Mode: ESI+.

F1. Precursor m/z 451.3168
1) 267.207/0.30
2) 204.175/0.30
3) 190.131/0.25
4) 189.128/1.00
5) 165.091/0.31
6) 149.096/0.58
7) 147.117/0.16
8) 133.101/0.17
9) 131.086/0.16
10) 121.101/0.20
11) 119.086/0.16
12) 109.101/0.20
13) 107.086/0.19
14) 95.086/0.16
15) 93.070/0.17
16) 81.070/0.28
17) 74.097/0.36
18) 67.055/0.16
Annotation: Ion formula probably C25H43N2O5+. Confidence 0.55. Elutes at 269 s.
Peak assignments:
67.055 C5H7+
74.097 C4H12N+
81.070 C6H9+
93.070 C7H9+
95.086 C7H11+
107.086 C8H11+
109.101 C8H13+
119.086 C9H11+
131.086 C10H11+
133.101 C10H13+
147.117 C11H15+
149.096 C10H13O+
165.091 C10H13O2+
189.128 C13H17O+
204.175 C14H22N+
267.207 C15H27N2O2+

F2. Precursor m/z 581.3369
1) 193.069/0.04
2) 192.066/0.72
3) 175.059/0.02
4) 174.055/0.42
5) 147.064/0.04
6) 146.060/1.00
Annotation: Formula candidates: C29H49N4O6S+ (score 0.26, explains 91%). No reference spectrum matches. Elutes at 270 s.

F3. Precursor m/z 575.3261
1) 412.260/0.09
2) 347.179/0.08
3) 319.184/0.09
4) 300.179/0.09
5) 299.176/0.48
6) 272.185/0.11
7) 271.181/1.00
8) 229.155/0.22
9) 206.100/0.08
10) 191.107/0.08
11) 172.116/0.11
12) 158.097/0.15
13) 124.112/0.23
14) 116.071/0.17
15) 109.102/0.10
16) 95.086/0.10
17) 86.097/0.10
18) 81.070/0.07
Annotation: By mass alone: 158.097 C11H12N+, 124.112 C8H14N+, 116.071 C5H10NO2+, 109.102 C8H13+, 95.086 C7H11+, 86.097 C5H12N+, 81.070 C6H9+. No formula scored well. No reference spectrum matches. Elutes at 278 s.

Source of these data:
Organism: Mus musculus
Acquired on: Q Exactive
Study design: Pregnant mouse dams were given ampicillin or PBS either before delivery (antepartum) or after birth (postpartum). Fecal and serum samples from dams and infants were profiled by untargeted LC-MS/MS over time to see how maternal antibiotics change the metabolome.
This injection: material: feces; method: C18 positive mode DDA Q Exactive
Data set: Maternal Infant Mouse Antibiotics
Tags: antibiotics, milk
